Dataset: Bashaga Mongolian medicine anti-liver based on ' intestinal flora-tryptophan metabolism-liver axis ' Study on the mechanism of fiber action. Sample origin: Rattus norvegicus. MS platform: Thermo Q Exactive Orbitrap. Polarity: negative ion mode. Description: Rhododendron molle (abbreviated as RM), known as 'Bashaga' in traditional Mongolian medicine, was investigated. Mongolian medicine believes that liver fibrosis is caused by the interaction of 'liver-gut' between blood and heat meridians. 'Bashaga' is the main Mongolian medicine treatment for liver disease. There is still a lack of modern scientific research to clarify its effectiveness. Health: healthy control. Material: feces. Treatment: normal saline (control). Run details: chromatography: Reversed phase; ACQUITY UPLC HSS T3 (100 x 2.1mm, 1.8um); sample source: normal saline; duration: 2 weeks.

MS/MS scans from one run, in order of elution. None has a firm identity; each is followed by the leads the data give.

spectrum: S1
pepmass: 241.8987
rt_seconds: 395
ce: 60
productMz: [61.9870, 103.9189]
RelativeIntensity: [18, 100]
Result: Likely inorganic or metal-containing ion. (p = 0.65)

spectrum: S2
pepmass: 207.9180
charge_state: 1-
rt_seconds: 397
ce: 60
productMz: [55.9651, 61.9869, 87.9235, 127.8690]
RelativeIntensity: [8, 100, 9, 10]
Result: Likely inorganic or metal-containing ion. A better scan would help confirm this. (p = 0.78)

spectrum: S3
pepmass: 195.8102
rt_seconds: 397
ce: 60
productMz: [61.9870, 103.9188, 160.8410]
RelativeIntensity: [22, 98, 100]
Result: Likely inorganic or metal-containing ion. A better scan would help confirm this. (p = 0.78) The spectrum may be mixed.

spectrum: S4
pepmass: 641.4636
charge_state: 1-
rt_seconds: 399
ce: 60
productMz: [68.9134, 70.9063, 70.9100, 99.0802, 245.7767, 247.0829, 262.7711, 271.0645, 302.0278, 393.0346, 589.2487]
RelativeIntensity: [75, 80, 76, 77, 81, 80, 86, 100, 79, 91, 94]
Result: Tentative composition C36H65O9-. Some main peaks are unassigned, so the spectrum may be mixed.

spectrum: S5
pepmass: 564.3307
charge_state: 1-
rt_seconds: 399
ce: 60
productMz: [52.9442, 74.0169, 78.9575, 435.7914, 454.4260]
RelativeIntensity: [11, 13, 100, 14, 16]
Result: Tentative composition C27H51NO9P-. Some main peaks are unassigned, so the spectrum may be mixed.

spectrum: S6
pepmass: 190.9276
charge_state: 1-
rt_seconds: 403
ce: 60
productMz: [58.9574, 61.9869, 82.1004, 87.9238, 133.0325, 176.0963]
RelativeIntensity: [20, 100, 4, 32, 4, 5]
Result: Likely inorganic or metal-containing ion. (p = 0.80)

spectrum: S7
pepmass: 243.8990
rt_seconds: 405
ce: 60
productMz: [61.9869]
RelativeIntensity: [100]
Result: Likely inorganic or metal-containing ion. A better scan would help confirm this. (p = 0.78)

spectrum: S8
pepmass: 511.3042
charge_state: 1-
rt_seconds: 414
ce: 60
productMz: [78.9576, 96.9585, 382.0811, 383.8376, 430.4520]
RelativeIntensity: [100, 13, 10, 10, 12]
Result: Tentative composition C24H48O9P-.

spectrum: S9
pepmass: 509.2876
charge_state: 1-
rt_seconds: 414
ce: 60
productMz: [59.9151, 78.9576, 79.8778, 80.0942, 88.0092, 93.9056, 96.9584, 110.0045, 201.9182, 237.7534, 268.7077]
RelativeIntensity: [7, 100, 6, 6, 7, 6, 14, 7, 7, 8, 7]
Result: Tentative composition C24H46O9P-. A better scan would help confirm this.

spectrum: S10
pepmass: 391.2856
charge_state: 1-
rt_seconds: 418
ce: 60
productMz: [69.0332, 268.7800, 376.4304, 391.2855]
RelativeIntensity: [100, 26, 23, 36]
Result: Tentative composition C24H39O4-.

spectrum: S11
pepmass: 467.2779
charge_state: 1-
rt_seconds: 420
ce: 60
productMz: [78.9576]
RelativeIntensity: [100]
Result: Tentative composition C22H44O8P-.

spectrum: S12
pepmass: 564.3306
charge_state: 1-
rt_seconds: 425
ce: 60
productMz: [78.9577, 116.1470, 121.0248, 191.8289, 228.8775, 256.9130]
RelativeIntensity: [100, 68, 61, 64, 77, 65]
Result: Tentative composition C27H51NO9P-. A better scan would help confirm this. Some main peaks are unassigned, so the spectrum may be mixed.

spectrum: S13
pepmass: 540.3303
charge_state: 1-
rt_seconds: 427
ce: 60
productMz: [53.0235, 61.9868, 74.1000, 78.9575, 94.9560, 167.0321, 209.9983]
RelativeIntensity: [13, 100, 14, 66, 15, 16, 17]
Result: Tentative composition C25H51NO9P-. A better scan would help confirm this. Some main peaks are unassigned, so the spectrum may be mixed.

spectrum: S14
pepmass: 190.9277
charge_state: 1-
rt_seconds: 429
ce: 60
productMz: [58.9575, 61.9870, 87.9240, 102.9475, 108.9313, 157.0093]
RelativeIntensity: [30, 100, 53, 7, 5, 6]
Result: Likely inorganic or metal-containing ion. (p = 0.80)

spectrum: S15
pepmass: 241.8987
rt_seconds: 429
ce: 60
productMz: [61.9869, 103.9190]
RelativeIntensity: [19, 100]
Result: Likely inorganic or metal-containing ion. (p = 0.65)

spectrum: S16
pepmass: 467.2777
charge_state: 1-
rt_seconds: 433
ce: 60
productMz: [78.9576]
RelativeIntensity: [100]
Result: Tentative composition C22H44O8P-.

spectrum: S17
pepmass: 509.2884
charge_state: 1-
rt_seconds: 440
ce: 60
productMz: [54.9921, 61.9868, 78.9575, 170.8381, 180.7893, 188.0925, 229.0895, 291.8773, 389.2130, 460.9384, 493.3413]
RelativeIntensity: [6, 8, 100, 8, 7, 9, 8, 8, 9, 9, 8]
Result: Tentative composition C24H46O9P-. Some main peaks are unassigned, so the spectrum may be mixed.

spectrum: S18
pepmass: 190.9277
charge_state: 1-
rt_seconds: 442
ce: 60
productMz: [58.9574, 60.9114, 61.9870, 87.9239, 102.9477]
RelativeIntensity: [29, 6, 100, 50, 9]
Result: Likely inorganic or metal-containing ion. (p = 0.80)

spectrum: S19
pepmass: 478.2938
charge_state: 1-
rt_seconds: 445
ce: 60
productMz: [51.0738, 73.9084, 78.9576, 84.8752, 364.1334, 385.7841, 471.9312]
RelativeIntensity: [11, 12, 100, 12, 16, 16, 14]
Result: Tentative composition C23H45NO7P-. A better scan would help confirm this.
